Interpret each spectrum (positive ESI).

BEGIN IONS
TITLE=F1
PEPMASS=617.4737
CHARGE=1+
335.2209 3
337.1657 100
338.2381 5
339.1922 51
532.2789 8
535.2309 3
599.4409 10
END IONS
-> Best ion formula, uncertain: C36H66NaO6+. A better scan would help confirm this. RT = 8.5 min

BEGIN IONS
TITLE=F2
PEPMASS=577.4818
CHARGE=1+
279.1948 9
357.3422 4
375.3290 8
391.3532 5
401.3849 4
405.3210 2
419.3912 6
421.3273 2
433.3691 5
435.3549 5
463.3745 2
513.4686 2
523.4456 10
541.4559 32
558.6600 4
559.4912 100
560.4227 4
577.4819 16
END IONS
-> Best ion formula, uncertain: C36H65O5+. Some main peaks are unassigned, so the spectrum may be mixed. RT = 8.5 min

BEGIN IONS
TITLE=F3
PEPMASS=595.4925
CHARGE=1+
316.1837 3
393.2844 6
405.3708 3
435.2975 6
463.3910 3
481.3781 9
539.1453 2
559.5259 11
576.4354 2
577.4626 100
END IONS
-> Best ion formula, uncertain: C36H67O6+. A better scan would help confirm this. Some main peaks are unassigned, so the spectrum may be mixed. RT = 8.6 min

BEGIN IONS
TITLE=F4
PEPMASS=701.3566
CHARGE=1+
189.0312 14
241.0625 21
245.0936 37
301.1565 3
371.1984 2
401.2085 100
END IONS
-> Best ion formula, uncertain: C35H59O10P2+. RT = 8.6 min.
Peak formulas, by exact mass: 401.2085 C20H34O6P+; 245.0936 C11H18O4P+; 241.0625 C11H14O4P+; 189.0312 C7H10O4P+

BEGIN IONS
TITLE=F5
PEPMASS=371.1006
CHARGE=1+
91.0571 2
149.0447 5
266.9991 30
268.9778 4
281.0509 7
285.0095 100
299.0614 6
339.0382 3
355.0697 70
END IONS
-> Reads as siloxane background ion. A better scan would help confirm this. RT = 8.7 min

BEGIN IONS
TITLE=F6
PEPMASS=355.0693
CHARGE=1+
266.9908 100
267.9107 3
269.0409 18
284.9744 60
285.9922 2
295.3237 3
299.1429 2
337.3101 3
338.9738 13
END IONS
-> Reads as siloxane background ion. A better scan would help confirm this. RT = 8.8 min

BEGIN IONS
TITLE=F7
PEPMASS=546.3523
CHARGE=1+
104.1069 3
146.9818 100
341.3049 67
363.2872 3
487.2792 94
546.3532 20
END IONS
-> Likely the lipid LPC 18:0 (C26H54NO7P, [M+Na]+). RT = 8.8 min.
Peak formulas, by exact mass: 546.3532 C26H54NNaO7P+ precursor; 487.2792 C23H45NaO7P+ (loss of C3H9N); 341.3049 C21H41O3+; 146.9818 C2H5NaO4P+

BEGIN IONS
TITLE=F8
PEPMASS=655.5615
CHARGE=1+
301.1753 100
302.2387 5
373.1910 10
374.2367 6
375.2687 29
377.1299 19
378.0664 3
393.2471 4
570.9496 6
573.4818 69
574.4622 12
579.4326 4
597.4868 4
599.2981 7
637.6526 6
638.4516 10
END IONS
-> Best ion formula, uncertain: C38H75N2O6+. A better scan would help confirm this. RT = 9.0 min.
Peak formulas, by exact mass: 573.4818 C32H65N2O6+ (loss of C6H10); 301.1753 C14H25N2O5+

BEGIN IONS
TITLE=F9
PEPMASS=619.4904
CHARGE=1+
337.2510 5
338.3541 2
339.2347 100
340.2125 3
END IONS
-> Best ion formula, uncertain: C36H68NaO6+. A better scan would help confirm this. RT = 9.0 min

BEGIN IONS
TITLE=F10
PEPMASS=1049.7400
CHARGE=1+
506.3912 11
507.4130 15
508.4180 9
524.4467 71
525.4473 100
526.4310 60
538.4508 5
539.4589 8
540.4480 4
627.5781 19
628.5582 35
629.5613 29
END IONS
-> Composition C52H109N2O14P2+; not identified further. The selected precursor is its M+2 isotope peak. RT = 9.2 min

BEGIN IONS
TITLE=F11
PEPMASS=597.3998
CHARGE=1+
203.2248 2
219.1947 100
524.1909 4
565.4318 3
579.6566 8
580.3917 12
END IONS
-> Ranked ion formulas (unconfirmed): C33H57O9+ (score 0.09, explains 44%). RT = 9.3 min

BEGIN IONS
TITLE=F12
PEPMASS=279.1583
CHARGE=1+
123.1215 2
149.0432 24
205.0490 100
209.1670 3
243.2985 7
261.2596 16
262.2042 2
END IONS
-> Composition C16H23O4+; not identified further. A better scan would help confirm this. Some main peaks are unassigned, so the spectrum may be mixed. RT = 9.3 min

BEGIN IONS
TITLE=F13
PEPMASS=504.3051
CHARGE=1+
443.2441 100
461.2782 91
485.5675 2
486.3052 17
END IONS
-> Composition C23H48NNaO7P+; not identified further. A better scan would help confirm this. Some main peaks are unassigned, so the spectrum may be mixed. RT = 9.5 min

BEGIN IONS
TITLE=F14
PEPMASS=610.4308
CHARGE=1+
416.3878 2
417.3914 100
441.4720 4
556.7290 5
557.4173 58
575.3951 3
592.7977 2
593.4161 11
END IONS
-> Composition C34H60NO8+; not identified further. A better scan would help confirm this. RT = 9.5 min

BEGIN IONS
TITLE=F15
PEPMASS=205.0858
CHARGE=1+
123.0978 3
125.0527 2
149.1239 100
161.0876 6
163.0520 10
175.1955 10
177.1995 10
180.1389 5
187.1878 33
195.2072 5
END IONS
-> Composition C12H13O3+; not identified further. A better scan would help confirm this. Some main peaks are unassigned, so the spectrum may be mixed. RT = 9.6 min

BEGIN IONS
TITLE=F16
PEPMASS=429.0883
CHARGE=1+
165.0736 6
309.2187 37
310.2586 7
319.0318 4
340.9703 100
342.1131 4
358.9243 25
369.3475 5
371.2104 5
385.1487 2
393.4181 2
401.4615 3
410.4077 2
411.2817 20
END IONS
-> Reads as siloxane background ion. A better scan would help confirm this. RT = 9.6 min

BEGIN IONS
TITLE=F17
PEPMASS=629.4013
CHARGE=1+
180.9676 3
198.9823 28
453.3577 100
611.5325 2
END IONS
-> Likely formula C35H58O8 ([M+Na]+, ion C35H58NaO8+). A better scan would help confirm this. RT = 9.9 min.
Possible structures for C35H58O8 [M+Na]+ (probability): Cc1c(C)c2c(c(C)c1OC1OC(C(=O)O)C(O)C(O)C1O)CCC(C)(CCCC(C)CCCC(C)CCCC(C)C)O2 (in silico) (0.11); not listed (0.89)
Peak formulas, by exact mass: 453.3577 C27H49O5+ (loss of C8H9NaO3)

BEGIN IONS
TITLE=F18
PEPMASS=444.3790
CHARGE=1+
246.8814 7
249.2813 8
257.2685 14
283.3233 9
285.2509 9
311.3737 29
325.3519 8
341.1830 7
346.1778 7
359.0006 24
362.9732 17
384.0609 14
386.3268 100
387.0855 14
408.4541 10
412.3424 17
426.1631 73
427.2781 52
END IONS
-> Reads as siloxane background ion. A better scan would help confirm this. RT = 9.9 min

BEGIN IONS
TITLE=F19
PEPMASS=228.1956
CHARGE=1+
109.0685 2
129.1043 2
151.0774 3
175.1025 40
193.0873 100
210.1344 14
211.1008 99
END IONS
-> Best ion formula, uncertain: C13H26NO2+. A better scan would help confirm this. Some main peaks are unassigned, so the spectrum may be mixed. RT = 9.9 min

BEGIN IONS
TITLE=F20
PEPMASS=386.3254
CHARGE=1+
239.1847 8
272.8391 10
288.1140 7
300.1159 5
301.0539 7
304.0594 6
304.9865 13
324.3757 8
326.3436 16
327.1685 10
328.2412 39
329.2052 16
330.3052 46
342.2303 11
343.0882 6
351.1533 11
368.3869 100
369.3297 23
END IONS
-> Best ion formula, uncertain: C22H44NO4+. Some main peaks are unassigned, so the spectrum may be mixed. RT = 10.0 min

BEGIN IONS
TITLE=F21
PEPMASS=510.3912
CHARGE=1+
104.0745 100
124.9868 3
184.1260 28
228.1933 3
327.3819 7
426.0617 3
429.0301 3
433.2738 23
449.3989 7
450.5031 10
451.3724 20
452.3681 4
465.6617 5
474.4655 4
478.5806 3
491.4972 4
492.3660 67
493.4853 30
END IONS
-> Composition C26H57NO6P+; not identified further. RT = 10.1 min

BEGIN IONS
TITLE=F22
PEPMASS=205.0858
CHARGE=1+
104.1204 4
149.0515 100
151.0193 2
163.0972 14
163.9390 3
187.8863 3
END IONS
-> Best ion formula, uncertain: C12H13O3+. A better scan would help confirm this. Some main peaks are unassigned, so the spectrum may be mixed. RT = 10.1 min

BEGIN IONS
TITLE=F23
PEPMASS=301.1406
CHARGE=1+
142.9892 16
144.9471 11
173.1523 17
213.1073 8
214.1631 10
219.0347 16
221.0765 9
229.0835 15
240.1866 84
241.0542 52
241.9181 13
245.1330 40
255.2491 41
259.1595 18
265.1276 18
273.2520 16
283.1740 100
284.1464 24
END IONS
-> Best ion formula, uncertain: C16H22NaO4+. A better scan would help confirm this. Some main peaks are unassigned, so the spectrum may be mixed. RT = 10.1 min

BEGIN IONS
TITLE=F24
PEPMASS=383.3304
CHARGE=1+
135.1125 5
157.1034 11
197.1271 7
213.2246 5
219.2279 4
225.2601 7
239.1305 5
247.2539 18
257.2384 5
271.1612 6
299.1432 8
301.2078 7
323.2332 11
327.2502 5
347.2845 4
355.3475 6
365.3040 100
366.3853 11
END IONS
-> Best ion formula, uncertain: C27H43O+. A better scan would help confirm this. RT = 10.2 min

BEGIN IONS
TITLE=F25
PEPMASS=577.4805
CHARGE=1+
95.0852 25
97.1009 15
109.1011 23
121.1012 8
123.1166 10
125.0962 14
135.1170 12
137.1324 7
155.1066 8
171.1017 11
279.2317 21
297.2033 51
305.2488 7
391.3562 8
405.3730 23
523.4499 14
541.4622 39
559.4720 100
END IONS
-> Likely formula C36H64O5 ([M+H]+, ion C36H65O5+). RT = 10.2 min.
Peak formulas, by exact mass: 559.4720 C36H63O4+ (loss of H2O); 541.4622 C36H61O3+ (loss of 2 H2O); 523.4499 C36H59O2+ (loss of 3 H2O); 405.3730 C27H49O2+ (loss of C9H16O3); 391.3562 C26H47O2+ (loss of C10H18O3); 279.2317 C18H31O2+; 171.1017 C9H15O3+; 155.1066 C9H15O2+; 137.1324 C10H17+; 135.1170 C10H15+; 125.0962 C8H13O+; 123.1166 C9H15+; 121.1012 C9H13+; 109.1011 C8H13+; 97.1009 C7H13+; 95.0852 C7H11+

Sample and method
Source: Homo sapiens
Mass spectrometer: LTQ Velos ETD
Method: LC-MS/MS lipidomics positive mode
Clinical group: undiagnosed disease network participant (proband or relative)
Material: blood plasma
Data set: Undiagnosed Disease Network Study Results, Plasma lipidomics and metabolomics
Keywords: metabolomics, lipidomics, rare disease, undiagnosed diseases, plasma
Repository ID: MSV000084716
